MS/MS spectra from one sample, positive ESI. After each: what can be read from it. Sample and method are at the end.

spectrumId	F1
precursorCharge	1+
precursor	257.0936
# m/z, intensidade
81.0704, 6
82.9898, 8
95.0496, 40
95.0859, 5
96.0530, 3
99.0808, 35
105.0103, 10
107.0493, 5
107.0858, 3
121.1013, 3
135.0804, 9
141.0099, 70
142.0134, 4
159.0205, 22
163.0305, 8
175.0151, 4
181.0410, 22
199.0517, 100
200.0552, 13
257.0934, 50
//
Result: Formula candidates: C12H18O4P+, score 0.57. If right, neutral C12H17O4P, [M+H]+. Under C12H18O4P+: assigned ions: 199.0517 C9H12O3P+, 159.0205 C6H8O3P+, 135.0804 C9H11O+, 107.0493 C7H7O+, 99.0808 C6H11O+, 95.0859 C7H11+, 95.0496 C6H7O+, 82.9898 H4O3P+, 81.0704 C6H9+. Retention time: 3.9 min.

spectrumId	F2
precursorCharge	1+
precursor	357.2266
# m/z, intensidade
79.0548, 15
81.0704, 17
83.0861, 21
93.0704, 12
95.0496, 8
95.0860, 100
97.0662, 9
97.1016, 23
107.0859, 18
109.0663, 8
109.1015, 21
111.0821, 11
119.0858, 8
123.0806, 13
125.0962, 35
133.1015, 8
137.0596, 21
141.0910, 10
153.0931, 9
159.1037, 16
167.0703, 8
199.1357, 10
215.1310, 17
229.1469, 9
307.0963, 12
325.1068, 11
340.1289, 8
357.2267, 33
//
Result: C19H33O6+; most likely C19H32O6 as [M+H]+. No structure assigned. Retention time: 3.8 min.
Peaks:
- 357.2267 C19H33O6+ precursor
- 167.0703 C9H11O3+ loss of C10H22O3
- 141.0910 C8H13O2+
- 137.0596 C8H9O2+
- 133.1015 C10H13+
- 125.0962 C8H13O+
- 123.0806 C8H11O+
- 119.0858 C9H11+
- 109.1015 C8H13+
- 107.0859 C8H11+
- 97.1016 C7H13+
- 95.0860 C7H11+
- 95.0496 C6H7O+
- 93.0704 C7H9+
- 83.0861 C6H11+
- 81.0704 C6H9+
- 79.0548 C6H7+

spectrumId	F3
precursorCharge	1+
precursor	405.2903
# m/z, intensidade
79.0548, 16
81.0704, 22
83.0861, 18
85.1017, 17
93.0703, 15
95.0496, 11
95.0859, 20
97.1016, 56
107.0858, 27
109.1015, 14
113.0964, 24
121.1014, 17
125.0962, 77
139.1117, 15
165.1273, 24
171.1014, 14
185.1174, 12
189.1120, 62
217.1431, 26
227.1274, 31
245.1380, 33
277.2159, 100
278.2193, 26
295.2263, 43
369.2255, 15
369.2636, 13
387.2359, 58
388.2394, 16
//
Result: Fragments with one fitting formula: 125.0962 C8H13O+, 121.1014 C9H13+, 113.0964 C7H13O+, 109.1015 C8H13+, 107.0858 C8H11+, 97.1016 C7H13+, 95.0859 C7H11+, 95.0496 C6H7O+, 93.0703 C7H9+, 85.1017 C6H13+, 83.0861 C6H11+, 81.0704 C6H9+, 79.0548 C6H7+. Retention time: 3.9 min.

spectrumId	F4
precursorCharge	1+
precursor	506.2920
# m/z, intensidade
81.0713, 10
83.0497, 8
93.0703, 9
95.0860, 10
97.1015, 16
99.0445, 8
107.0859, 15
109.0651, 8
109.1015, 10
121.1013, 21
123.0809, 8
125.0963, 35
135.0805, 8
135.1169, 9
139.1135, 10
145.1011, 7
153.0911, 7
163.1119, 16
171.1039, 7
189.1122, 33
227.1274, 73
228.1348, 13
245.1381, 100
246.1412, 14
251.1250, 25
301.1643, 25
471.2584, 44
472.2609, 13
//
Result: Fragments with one fitting formula: 163.1119 C11H15O+, 145.1011 C11H13+, 135.1169 C10H15+, 135.0805 C9H11O+, 125.0963 C8H13O+, 123.0809 C8H11O+, 121.1013 C9H13+, 109.1015 C8H13+, 109.0651 C7H9O+, 107.0859 C8H11+, 99.0445 C5H7O2+, 97.1015 C7H13+, 95.0860 C7H11+, 93.0703 C7H9+, 83.0497 C5H7O+. Retention time: 4.0 min.

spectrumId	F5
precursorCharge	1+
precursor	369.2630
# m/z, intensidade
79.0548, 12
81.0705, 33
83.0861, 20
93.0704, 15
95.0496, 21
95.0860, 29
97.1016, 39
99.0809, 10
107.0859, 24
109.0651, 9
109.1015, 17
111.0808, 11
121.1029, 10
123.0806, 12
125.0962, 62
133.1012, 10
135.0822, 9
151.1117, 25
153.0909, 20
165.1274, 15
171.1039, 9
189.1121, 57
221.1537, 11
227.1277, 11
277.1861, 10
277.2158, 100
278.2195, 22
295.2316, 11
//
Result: Best ion formula, uncertain: C21H37O5+. Retention time: 3.8 min.
Peaks:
- 277.2158 C18H29O2+ loss of C3H8O3
- 227.1277 C12H19O4+ loss of C9H18O
- 221.1537 C14H21O2+ loss of C7H16O3
- 189.1121 C9H17O4+ loss of C12H20O
- 165.1274 C11H17O+
- 153.0909 C9H13O2+
- 151.1117 C10H15O+
- 133.1012 C10H13+
- 125.0962 C8H13O+
- 123.0806 C8H11O+
- 111.0808 C7H11O+
- 109.1015 C8H13+
- 109.0651 C7H9O+
- 107.0859 C8H11+
- 99.0809 C6H11O+
- 97.1016 C7H13+
- 95.0860 C7H11+
- 95.0496 C6H7O+
- 93.0704 C7H9+
- 83.0861 C6H11+
- 81.0705 C6H9+
- 79.0548 C6H7+

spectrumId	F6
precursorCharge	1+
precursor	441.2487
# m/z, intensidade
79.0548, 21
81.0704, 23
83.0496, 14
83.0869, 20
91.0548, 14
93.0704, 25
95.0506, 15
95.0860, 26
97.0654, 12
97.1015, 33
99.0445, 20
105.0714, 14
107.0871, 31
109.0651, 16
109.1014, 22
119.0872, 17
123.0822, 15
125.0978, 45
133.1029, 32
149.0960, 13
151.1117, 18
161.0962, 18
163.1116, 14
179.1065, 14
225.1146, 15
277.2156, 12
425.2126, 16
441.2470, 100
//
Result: Fragments with one fitting formula: 109.1014 C8H13+, 109.0651 C7H9O+, 99.0445 C5H7O2+, 97.1015 C7H13+, 97.0654 C6H9O+, 95.0860 C7H11+, 93.0704 C7H9+, 91.0548 C7H7+, 83.0496 C5H7O+, 81.0704 C6H9+, 79.0548 C6H7+. Commonly read as 91.0548 (benzyl or tropylium), though other structures fit. Retention time: 4.0 min.

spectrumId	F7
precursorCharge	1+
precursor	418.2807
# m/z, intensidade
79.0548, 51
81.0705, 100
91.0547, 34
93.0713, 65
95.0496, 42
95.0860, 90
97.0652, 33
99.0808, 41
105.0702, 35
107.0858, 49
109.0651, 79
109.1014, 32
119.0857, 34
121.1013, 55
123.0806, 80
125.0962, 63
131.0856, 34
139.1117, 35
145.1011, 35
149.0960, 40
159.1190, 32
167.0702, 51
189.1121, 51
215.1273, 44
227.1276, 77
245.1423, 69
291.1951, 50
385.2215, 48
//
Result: Fragments with one fitting formula: 145.1011 C11H13+, 131.0856 C10H11+, 125.0962 C8H13O+, 123.0806 C8H11O+, 121.1013 C9H13+, 119.0857 C9H11+, 109.1014 C8H13+, 109.0651 C7H9O+, 107.0858 C8H11+, 105.0702 C8H9+, 99.0808 C6H11O+, 97.0652 C6H9O+, 95.0860 C7H11+, 95.0496 C6H7O+, 91.0547 C7H7+, 81.0705 C6H9+, 79.0548 C6H7+. Commonly read as 91.0547 (benzyl or tropylium), though other structures fit. Formula candidates: C21H40NO7+, score 0.43. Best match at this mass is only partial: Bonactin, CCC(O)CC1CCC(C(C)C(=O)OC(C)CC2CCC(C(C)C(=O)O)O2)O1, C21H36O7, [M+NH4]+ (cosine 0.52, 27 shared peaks). Retention time: 3.9 min.

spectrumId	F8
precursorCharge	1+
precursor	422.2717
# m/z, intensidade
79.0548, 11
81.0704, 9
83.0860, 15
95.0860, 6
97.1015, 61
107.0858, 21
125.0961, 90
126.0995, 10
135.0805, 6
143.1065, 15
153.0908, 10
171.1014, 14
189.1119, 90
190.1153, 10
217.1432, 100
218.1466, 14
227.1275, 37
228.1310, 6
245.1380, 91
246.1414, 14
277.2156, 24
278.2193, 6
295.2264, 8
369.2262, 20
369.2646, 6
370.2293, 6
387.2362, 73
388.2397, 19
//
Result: Precursor loses H2O + NH3 to 387.2362. Fragments with one fitting formula: 135.0805 C9H11O+, 125.0961 C8H13O+, 107.0858 C8H11+, 97.1015 C7H13+, 95.0860 C7H11+, 83.0860 C6H11+, 81.0704 C6H9+, 79.0548 C6H7+. Retention time: 3.8 min.

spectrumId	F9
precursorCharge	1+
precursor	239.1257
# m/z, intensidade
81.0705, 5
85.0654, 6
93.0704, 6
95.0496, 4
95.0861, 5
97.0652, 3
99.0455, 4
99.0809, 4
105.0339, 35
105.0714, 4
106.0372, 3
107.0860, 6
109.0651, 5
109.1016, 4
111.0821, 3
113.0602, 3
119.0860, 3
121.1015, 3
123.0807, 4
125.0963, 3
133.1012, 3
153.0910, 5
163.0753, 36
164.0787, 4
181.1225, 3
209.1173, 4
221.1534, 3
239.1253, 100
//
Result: The ion is C11H20NaO4+. Likely class: Fatty Acyls. This ion alone may not settle the call. Retention time: 4.0 min.
Peaks:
- 239.1253 C11H20NaO4+ precursor
- 181.1225 C11H17O2+ loss of H3NaO2
- 153.0910 C9H13O2+ loss of C2H7NaO2
- 133.1012 C10H13+ loss of CH7NaO4
- 125.0963 C8H13O+ loss of C3H7NaO3
- 123.0807 C8H11O+ loss of C3H9NaO3
- 121.1015 C9H13+ loss of C2H7NaO4
- 119.0860 C9H11+ loss of C2H9NaO4
- 113.0602 C6H9O2+ loss of C5H11NaO2
- 109.1016 C8H13+ loss of C3H7NaO4
- 109.0651 C7H9O+ loss of C4H11NaO3
- 107.0860 C8H11+ loss of C3H9NaO4
- 105.0339 C7H5O+ loss of C4H15NaO3
- 99.0809 C6H11O+ loss of C5H9NaO3
- 97.0652 C6H9O+ loss of C5H11NaO3
- 95.0861 C7H11+ loss of C4H9NaO4
- 95.0496 C6H7O+ loss of C5H13NaO3
- 93.0704 C7H9+ loss of C4H11NaO4
- 85.0654 C5H9O+ loss of C6H11NaO3
- 81.0705 C6H9+ loss of C5H11NaO4

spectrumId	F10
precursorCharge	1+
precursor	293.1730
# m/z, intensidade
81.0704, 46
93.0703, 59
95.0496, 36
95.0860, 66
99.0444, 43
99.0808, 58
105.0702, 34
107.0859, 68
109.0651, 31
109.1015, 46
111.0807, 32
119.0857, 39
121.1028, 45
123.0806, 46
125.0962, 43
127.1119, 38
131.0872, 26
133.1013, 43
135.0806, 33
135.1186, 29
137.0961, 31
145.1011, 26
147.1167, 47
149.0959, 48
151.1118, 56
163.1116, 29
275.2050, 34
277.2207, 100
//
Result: Fragments with one fitting formula: 151.1118 C10H15O+, 147.1167 C11H15+, 145.1011 C11H13+, 137.0961 C9H13O+, 135.0806 C9H11O+, 133.1013 C10H13+, 127.1119 C8H15O+, 125.0962 C8H13O+, 123.0806 C8H11O+, 119.0857 C9H11+, 111.0807 C7H11O+, 109.1015 C8H13+, 109.0651 C7H9O+, 107.0859 C8H11+, 99.0808 C6H11O+, 99.0444 C5H7O2+, 95.0860 C7H11+, 95.0496 C6H7O+, 93.0703 C7H9+, 81.0704 C6H9+. Retention time: 4.0 min.

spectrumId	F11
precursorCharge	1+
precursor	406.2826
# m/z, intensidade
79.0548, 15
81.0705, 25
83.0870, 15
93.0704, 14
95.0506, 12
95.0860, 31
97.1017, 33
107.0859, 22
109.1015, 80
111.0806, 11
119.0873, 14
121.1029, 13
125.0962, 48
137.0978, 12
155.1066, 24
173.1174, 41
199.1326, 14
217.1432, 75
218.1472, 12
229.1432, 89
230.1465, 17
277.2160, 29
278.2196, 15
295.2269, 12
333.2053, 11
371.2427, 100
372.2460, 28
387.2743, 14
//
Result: Fragments with one fitting formula: 173.1174 C9H17O3+, 125.0962 C8H13O+, 111.0806 C7H11O+, 109.1015 C8H13+, 107.0859 C8H11+, 97.1017 C7H13+, 95.0860 C7H11+, 93.0704 C7H9+, 81.0705 C6H9+, 79.0548 C6H7+. Retention time: 4.1 min.

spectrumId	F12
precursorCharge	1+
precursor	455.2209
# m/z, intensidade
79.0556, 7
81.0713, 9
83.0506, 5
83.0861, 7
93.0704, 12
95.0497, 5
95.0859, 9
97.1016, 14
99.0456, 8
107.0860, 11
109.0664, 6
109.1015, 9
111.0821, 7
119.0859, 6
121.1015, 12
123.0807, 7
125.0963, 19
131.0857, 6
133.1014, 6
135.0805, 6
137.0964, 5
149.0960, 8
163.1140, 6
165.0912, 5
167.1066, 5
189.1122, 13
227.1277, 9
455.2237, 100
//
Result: Formula candidates: C30H31O4+, score 0.56; C22H35N2O6S+, score 0.12. Under C30H31O4+: fragments: 227.1277 C12H19O4+, 189.1122 C9H17O4+, 167.1066 C10H15O2+, 165.0912 C10H13O2+, 149.0960 C10H13O+, 137.0964 C9H13O+, 135.0805 C9H11O+, 133.1014 C10H13+, 131.0857 C10H11+, 125.0963 C8H13O+, 123.0807 C8H11O+, 121.1015 C9H13+, 119.0859 C9H11+, 109.1015 C8H13+, 107.0860 C8H11+, 97.1016 C7H13+, 95.0859 C7H11+, 95.0497 C6H7O+, 93.0704 C7H9+, 83.0861 C6H11+. Retention time: 4.1 min.

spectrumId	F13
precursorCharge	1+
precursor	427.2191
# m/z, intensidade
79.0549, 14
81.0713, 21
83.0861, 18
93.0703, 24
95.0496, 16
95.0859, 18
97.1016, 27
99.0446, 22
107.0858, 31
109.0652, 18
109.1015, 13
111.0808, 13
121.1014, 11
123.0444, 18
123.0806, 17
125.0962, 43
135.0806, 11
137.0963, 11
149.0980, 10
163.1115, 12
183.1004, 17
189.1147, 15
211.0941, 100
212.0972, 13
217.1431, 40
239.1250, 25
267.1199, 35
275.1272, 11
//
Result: Fragments with one fitting formula: 137.0963 C9H13O+, 135.0806 C9H11O+, 125.0962 C8H13O+, 123.0806 C8H11O+, 123.0444 C7H7O2+, 121.1014 C9H13+, 111.0808 C7H11O+, 109.1015 C8H13+, 109.0652 C7H9O+, 107.0858 C8H11+, 99.0446 C5H7O2+, 97.1016 C7H13+, 95.0859 C7H11+, 95.0496 C6H7O+, 93.0703 C7H9+, 83.0861 C6H11+, 79.0549 C6H7+. Retention time: 3.8 min.

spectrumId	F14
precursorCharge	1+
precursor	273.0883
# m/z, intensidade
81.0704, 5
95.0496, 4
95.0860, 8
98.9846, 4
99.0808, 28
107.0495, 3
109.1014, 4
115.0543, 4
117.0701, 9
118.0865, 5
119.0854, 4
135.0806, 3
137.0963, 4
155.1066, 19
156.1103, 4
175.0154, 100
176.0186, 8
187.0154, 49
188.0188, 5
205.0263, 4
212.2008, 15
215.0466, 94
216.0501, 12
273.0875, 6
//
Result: Best ion formula, uncertain: C12H18O5P+. Retention time: 3.8 min.
Peaks:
- 273.0875 C12H18O5P+ precursor
- 215.0466 C9H12O4P+ loss of C3H6O
- 205.0263 C7H10O5P+ loss of C5H8
- 187.0154 C7H8O4P+ loss of C5H10O
- 175.0154 C6H8O4P+ loss of C6H10O
- 155.1066 C9H15O2+ loss of C3H3O3P
- 137.0963 C9H13O+ loss of C3H5O4P
- 119.0854 C9H11+ loss of C3H7O5P
- 117.0701 C9H9+ loss of C3H9O5P
- 109.1014 C8H13+ loss of C4H5O5P
- 99.0808 C6H11O+ loss of C6H7O4P
- 98.9846 H4O4P+ loss of C12H14O
- 95.0860 C7H11+ loss of C5H7O5P
- 95.0496 C6H7O+ loss of C6H11O4P
- 81.0704 C6H9+ loss of C6H9O5P

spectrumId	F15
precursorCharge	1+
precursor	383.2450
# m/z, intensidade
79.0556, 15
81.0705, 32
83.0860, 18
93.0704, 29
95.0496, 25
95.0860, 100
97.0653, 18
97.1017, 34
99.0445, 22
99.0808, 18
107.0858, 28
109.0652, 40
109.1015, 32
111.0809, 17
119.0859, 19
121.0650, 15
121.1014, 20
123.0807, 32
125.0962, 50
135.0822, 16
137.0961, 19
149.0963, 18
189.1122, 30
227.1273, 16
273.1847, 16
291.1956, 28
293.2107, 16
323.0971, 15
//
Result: Best ion formula, uncertain: C21H35O6+. This ion alone may not settle the call. Retention time: 3.9 min.
Peaks:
- 293.2107 C18H29O3+ loss of C3H6O3
- 291.1956 C18H27O3+ loss of C3H8O3
- 273.1847 C18H25O2+ loss of C3H10O4
- 227.1273 C12H19O4+ loss of C9H16O2
- 189.1122 C9H17O4+ loss of C12H18O2
- 149.0963 C10H13O+
- 137.0961 C9H13O+
- 125.0962 C8H13O+
- 123.0807 C8H11O+
- 121.1014 C9H13+
- 121.0650 C8H9O+
- 119.0859 C9H11+
- 111.0809 C7H11O+
- 109.1015 C8H13+
- 109.0652 C7H9O+
- 107.0858 C8H11+
- 99.0808 C6H11O+
- 99.0445 C5H7O2+
- 97.1017 C7H13+
- 97.0653 C6H9O+
- 95.0860 C7H11+
- 95.0496 C6H7O+
- 93.0704 C7H9+
- 83.0860 C6H11+
- 81.0705 C6H9+

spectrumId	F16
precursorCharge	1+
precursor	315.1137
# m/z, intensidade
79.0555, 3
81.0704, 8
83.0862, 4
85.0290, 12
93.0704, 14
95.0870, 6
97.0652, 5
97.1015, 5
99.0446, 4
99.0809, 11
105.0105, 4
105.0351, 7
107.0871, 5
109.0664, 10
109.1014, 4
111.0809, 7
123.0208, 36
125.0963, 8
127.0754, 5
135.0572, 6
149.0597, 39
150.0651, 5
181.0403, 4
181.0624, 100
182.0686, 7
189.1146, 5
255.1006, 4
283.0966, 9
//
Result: Fragments with one fitting formula: 125.0963 C8H13O+, 111.0809 C7H11O+, 99.0809 C6H11O+, 97.1015 C7H13+, 97.0652 C6H9O+, 93.0704 C7H9+, 85.0290 C4H5O2+, 81.0704 C6H9+. Retention time: 4.0 min.

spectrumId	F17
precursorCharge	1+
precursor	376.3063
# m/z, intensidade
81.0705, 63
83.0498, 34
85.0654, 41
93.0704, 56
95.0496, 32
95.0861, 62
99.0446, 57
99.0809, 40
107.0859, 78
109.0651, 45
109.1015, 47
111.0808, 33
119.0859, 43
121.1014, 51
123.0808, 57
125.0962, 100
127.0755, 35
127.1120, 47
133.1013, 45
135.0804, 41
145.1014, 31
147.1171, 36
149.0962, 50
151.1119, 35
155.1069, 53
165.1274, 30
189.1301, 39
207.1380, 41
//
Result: Formula candidates: C20H42NO5+, score 0.74. If right, neutral C20H38O5, [M+NH4]+. Under C20H42NO5+: peaks explained: 165.1274 C11H17O+, 155.1069 C9H15O2+, 151.1119 C10H15O+, 149.0962 C10H13O+, 147.1171 C11H15+, 145.1014 C11H13+, 135.0804 C9H11O+, 133.1013 C10H13+, 127.1120 C8H15O+, 127.0755 C7H11O2+, 125.0962 C8H13O+, 123.0808 C8H11O+, 121.1014 C9H13+, 119.0859 C9H11+, 111.0808 C7H11O+, 109.1015 C8H13+, 109.0651 C7H9O+, 107.0859 C8H11+, 99.0809 C6H11O+, 99.0446 C5H7O2+, 95.0861 C7H11+, 95.0496 C6H7O+, 93.0704 C7H9+, 85.0654 C5H9O+, 83.0498 C5H7O+, 81.0705 C6H9+. Retention time: 4.1 min.

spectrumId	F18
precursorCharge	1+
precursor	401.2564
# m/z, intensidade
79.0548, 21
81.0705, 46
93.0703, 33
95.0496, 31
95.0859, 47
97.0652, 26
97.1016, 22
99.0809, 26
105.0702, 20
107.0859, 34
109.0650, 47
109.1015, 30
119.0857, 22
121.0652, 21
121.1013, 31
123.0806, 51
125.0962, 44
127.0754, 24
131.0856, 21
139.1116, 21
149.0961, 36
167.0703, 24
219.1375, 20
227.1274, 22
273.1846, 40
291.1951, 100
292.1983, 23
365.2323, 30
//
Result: Fragments with one fitting formula: 149.0961 C10H13O+, 131.0856 C10H11+, 127.0754 C7H11O2+, 125.0962 C8H13O+, 123.0806 C8H11O+, 121.1013 C9H13+, 121.0652 C8H9O+, 119.0857 C9H11+, 109.1015 C8H13+, 109.0650 C7H9O+, 107.0859 C8H11+, 105.0702 C8H9+, 99.0809 C6H11O+, 97.1016 C7H13+, 97.0652 C6H9O+, 95.0859 C7H11+, 95.0496 C6H7O+, 93.0703 C7H9+, 81.0705 C6H9+, 79.0548 C6H7+. Formula candidates: C22H33N4O3+, score 0.38. Retention time: 3.9 min.

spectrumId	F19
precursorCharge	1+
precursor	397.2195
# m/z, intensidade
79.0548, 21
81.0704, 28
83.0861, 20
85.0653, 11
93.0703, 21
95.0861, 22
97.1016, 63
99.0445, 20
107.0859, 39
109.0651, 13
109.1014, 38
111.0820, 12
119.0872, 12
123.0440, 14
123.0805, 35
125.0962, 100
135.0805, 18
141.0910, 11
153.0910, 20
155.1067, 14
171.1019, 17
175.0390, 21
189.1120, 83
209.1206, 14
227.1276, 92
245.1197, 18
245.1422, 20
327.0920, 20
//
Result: Fragments with one fitting formula: 171.1019 C9H15O3+, 155.1067 C9H15O2+, 135.0805 C9H11O+, 125.0962 C8H13O+, 123.0805 C8H11O+, 109.1014 C8H13+, 109.0651 C7H9O+, 107.0859 C8H11+, 99.0445 C5H7O2+, 97.1016 C7H13+, 95.0861 C7H11+, 93.0703 C7H9+, 85.0653 C5H9O+, 83.0861 C6H11+, 81.0704 C6H9+, 79.0548 C6H7+. Formula candidates: C19H34NaO7+, score 0.18. Retention time: 4.1 min.

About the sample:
Source: Homo sapiens
Acquired on: Q Exactive
Preparation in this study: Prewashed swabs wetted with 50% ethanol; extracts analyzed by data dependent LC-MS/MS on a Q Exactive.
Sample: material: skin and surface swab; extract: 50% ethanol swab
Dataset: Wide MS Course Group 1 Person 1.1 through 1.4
